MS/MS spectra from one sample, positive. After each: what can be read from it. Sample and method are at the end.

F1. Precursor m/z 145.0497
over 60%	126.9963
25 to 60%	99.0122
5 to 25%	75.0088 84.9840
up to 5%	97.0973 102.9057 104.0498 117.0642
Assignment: Best ion formula, uncertain: C6H9O4+. Some main peaks are unassigned, so the spectrum may be mixed. RT 14.1 min. Energy setting: 35.

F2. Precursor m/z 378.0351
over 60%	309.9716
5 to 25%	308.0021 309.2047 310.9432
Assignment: Reads as inorganic or metal-containing ion. (p = 0.80). RT 14.1 min. Energy setting: 35.

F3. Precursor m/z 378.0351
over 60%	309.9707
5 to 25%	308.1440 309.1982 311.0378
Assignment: Reads as inorganic or metal-containing ion. A better scan would help confirm this. (p = 0.78). RT 14.1 min. Energy setting: 35.

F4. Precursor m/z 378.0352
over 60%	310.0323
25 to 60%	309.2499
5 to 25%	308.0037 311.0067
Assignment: Reads as inorganic or metal-containing ion. A better scan would help confirm this. (p = 0.78). RT 14.1 min. Energy setting: 35.

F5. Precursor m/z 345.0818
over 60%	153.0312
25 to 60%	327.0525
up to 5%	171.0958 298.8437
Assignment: Best ion formula, uncertain: C14H17O10+. A better scan would help confirm this. Some main peaks are unassigned, so the spectrum may be mixed. RT 14.1 min. Energy setting: 35.

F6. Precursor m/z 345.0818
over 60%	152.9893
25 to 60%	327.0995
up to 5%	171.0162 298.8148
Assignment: Best ion formula, uncertain: C14H17O10+. A better scan would help confirm this. Some main peaks are unassigned, so the spectrum may be mixed. RT 14.2 min. Energy setting: 35.

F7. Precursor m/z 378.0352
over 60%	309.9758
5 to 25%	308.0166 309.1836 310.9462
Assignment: Reads as inorganic or metal-containing ion. (p = 0.80). RT 14.2 min. Energy setting: 35.

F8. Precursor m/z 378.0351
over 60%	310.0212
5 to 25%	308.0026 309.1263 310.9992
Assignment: Reads as inorganic or metal-containing ion. A better scan would help confirm this. (p = 0.78). RT 14.2 min. Energy setting: 35.

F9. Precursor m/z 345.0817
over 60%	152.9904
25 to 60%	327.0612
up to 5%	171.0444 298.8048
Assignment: Best ion formula, uncertain: C14H17O10+. A better scan would help confirm this. Some main peaks are unassigned, so the spectrum may be mixed. RT 14.2 min. Energy setting: 35.

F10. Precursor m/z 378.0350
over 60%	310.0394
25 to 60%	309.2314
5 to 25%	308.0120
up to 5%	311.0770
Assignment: Reads as inorganic or metal-containing ion. A better scan would help confirm this. (p = 0.78). RT 14.2 min. Energy setting: 35.

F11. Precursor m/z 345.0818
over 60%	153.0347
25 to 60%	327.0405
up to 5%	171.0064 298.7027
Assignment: Tentatively Theogallin, O=C(OC1CC(O)(C(=O)O)CC(O)C1O)c1cc(O)c(O)c(O)c1 (C14H16O10, [M+H]+). A better scan would help confirm this. (p = 0.60). RT 14.3 min. Energy setting: 35.
Structure candidates for C14H16O10 [M+H]+, most likely first: 0.60 Theogallin, O=C(OC1CC(O)(C(=O)O)CC(O)C1O)c1cc(O)c(O)c(O)c1 | 0.40 other

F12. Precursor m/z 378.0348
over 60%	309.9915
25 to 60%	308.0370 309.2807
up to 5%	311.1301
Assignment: Reads as inorganic or metal-containing ion. A better scan would help confirm this. (p = 0.78). RT 14.3 min. Energy setting: 35.

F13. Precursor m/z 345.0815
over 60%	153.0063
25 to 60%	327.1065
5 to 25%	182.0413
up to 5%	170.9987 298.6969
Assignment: Best ion formula, uncertain: C14H17O10+. A better scan would help confirm this. Some main peaks are unassigned, so the spectrum may be mixed. RT 14.3 min. Energy setting: 35.

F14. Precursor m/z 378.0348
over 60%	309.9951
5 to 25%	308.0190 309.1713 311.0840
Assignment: Reads as inorganic or metal-containing ion. A better scan would help confirm this. (p = 0.78). RT 14.3 min. Energy setting: 35.

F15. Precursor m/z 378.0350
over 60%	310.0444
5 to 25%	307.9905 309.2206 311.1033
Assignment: Reads as inorganic or metal-containing ion. A better scan would help confirm this. (p = 0.78). RT 14.4 min. Energy setting: 35.

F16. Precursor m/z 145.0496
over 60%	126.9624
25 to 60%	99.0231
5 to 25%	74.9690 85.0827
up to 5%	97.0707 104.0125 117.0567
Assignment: Best ion formula, uncertain: C6H9O4+. A better scan would help confirm this. Some main peaks are unassigned, so the spectrum may be mixed. RT 14.4 min. Energy setting: 35.

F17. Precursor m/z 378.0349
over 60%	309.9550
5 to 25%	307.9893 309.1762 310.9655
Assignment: Reads as inorganic or metal-containing ion. A better scan would help confirm this. (p = 0.78). RT 14.4 min. Energy setting: 35.

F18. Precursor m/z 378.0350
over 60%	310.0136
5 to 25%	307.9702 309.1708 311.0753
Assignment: Reads as inorganic or metal-containing ion. A better scan would help confirm this. (p = 0.78). RT 14.4 min. Energy setting: 35.

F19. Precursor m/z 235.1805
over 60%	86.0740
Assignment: Best ion formula, uncertain: C14H23N2O+. (p = 0.61). RT 14.5 min. Energy setting: 35.

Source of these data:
Listed for the study as a whole: Jatropha curcas, blank sample
MS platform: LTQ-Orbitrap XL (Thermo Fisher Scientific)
Sample metadata: tissue: fruit; isolate: KDRI2022_SE15_JC0003; dev stage: stage 3; organism: Jatropha curcas
Study: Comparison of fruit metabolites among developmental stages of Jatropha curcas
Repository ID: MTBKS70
